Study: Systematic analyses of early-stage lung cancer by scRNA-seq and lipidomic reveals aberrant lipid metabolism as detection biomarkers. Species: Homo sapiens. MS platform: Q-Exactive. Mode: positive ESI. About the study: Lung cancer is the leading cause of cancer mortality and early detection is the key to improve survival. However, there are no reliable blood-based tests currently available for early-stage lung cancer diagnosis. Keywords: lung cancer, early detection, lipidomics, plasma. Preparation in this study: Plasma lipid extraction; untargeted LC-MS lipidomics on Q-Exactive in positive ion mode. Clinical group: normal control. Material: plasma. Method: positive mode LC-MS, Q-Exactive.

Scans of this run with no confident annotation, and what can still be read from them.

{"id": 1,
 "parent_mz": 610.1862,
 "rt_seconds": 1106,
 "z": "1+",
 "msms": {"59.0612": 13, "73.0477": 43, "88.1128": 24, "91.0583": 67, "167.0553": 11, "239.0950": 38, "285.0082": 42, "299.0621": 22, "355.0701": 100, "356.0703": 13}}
Likely siloxane background ion.

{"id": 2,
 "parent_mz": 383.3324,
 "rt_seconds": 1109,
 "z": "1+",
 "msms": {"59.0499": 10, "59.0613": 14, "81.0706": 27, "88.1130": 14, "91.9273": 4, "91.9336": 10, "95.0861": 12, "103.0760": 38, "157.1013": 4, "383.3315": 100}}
Low-mass fragments fit 95.0861 C7H11+, 88.1130 C5H14N+, 81.0706 C6H9+, 59.0613 C2H7N2+, 59.0499 C3H7O+. No confident formula. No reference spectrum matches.

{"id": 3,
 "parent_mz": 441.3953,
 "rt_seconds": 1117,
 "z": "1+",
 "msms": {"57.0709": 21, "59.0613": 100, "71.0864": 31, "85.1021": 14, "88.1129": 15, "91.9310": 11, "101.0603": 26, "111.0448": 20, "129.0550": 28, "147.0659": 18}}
Likely formula C27H52O4 ([M+H]+, ion C27H53O4+). Class: Fatty Acyls.
Candidates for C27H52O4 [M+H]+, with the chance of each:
  CCCCCCCCCCCCCOC(=O)CCCCC(=O)OCCCCCCCC (in silico): 0.14
  not listed: 0.86
Peaks:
  57.0709: C4H9+
  71.0864: C5H11+
  85.1021: C6H13+
  101.0603: C5H9O2+
  111.0448: C6H7O2+
  129.0550: C6H9O3+
  147.0659: C6H11O4+

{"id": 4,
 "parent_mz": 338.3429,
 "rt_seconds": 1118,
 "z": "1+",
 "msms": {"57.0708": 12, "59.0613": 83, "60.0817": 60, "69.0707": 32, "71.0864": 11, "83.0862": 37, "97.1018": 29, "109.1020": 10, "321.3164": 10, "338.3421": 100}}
Likely formula C22H43NO ([M+H]+, ion C22H44NO+).
Peaks:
  57.0708: C4H9+
  60.0817: C3H10N+
  69.0707: C5H9+
  71.0864: C5H11+
  83.0862: C6H11+
  97.1018: C7H13+
  109.1020: C8H13+
  321.3164: C22H41O+ (loss of NH3)
  338.3421: precursor

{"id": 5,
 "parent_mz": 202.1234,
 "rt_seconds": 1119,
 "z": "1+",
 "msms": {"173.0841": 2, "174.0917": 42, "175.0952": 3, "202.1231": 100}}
Tentatively 6-ethoxy-2,4-dimethylquinoline, CCOc1ccc2nc(C)cc(C)c2c1 (C13H15NO, [M+H]+). Class: Quinolines and derivatives.
Candidates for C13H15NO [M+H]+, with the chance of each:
  6-ethoxy-2,4-dimethylquinoline, CCOc1ccc2nc(C)cc(C)c2c1: 0.67
  not listed: 0.33
Peaks:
  174.0917: C11H12NO+ (loss of C2H4)
  202.1231: precursor

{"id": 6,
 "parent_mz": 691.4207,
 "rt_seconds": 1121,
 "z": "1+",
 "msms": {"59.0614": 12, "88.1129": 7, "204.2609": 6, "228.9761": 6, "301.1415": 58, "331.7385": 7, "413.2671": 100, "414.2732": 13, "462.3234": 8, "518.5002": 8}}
Likely formula C40H60O8 ([M+Na]+, ion C40H60NaO8+).
Candidates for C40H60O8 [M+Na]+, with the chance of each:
  CCC(C)C(=O)c1c(O)c(CC=C(C)C)c(O)c(C(CCCCC(C)C)c2c(O)c(CC=C(C)C)c(O)c(C(O)C(C)CC)c2O)c1O (in silico): 0.19
  not listed: 0.81
Peaks:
  301.1415: C16H22NaO4+
  413.2671: C24H38NaO4+

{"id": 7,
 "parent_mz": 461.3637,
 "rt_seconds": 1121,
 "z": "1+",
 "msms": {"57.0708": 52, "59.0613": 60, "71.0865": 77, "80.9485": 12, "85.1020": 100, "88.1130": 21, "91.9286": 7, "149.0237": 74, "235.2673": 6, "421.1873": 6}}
[M+H]+ of C29H48O4; a weak lead is CC(C)CCCCCCCCOC(=O)c1ccccc1C(=O)OCCCCCCCC(C)C or something close to it. Class: Benzene and substituted derivatives.
Candidates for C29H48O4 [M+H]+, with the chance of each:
  CC(C)CCCCCCCCOC(=O)c1ccccc1C(=O)OCCCCCCCC(C)C: 0.08
  1-O-decyl 2-O-undecyl benzene-1,2-dicarboxylate, CCCCCCCCCCCOC(=O)c1ccccc1C(=O)OCCCCCCCCCC: 0.08
  CC(C)CCCCCCCCCCOC(=O)c1ccccc1C(=O)OCCCCCC(C)C: 0.05
  1-O-decyl 2-O-(9-methyldecyl) benzene-1,2-dicarboxylate, CCCCCCCCCCOC(=O)c1ccccc1C(=O)OCCCCCCCCC(C)C: 0.04
  2-O-(8-methylnonyl) 1-O-undecyl benzene-1,2-dicarboxylate, CCCCCCCCCCCOC(=O)c1ccccc1C(=O)OCCCCCCCC(C)C: 0.03
  not listed: 0.72
Peaks:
  57.0708: C4H9+
  71.0865: C5H11+
  85.1020: C6H13+
  149.0237: C8H5O3+

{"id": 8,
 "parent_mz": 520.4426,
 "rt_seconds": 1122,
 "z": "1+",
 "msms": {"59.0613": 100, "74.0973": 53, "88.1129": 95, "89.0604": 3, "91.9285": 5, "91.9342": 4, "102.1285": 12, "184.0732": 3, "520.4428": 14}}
Low-mass fragments fit 102.1285 C6H16N+, 88.1129 C5H14N+, 74.0973 C4H12N+, 59.0613 C2H7N2+. No confident formula. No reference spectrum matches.

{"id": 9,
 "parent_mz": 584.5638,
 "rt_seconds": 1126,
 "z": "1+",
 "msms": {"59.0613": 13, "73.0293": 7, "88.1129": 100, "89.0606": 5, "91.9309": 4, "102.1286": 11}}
Low-mass fragments fit 102.1286 C6H16N+, 88.1129 C5H14N+, 73.0293 C3H5O2+. Formula candidates: C36H74NO4+, score 0.60. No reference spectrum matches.

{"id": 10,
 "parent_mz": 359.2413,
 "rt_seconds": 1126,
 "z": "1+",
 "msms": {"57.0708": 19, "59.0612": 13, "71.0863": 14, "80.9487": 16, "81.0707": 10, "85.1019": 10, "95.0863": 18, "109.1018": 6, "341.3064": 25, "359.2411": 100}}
Likely formula C17H36O6 ([M+Na]+, ion C17H36NaO6+). Another ion of the same compound would help confirm this.
Peaks:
  57.0708: C4H9+
  71.0863: C5H11+
  81.0707: C6H9+
  85.1019: C6H13+
  95.0863: C7H11+
  109.1018: C8H13+
  359.2411: precursor

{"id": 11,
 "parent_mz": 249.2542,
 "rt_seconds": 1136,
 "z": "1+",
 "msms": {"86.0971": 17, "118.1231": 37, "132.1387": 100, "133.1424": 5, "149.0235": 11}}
Low-mass fragments fit 132.1387 C7H18NO+, 118.1231 C6H16NO+. No confident formula. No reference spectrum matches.

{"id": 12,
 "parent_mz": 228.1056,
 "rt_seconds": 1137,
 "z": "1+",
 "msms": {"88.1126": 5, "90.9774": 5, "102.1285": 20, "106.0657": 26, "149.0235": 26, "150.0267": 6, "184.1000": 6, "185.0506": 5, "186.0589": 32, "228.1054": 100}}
Tentative composition C11H18NO2S+. The call may need more than this one scan.
Peaks:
  88.1126: C5H14N+
  106.0657: C7H8N+
  186.0589: C8H12NO2S+ (loss of C3H6)
  228.1054: precursor

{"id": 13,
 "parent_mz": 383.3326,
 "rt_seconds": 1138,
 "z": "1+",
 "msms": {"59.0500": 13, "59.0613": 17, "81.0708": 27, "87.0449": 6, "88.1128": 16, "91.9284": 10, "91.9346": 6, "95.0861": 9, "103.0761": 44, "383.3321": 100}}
Low-mass fragments fit 95.0861 C7H11+, 88.1128 C5H14N+, 87.0449 C4H7O2+, 81.0708 C6H9+, 59.0613 C2H7N2+, 59.0500 C3H7O+. No confident formula. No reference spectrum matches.
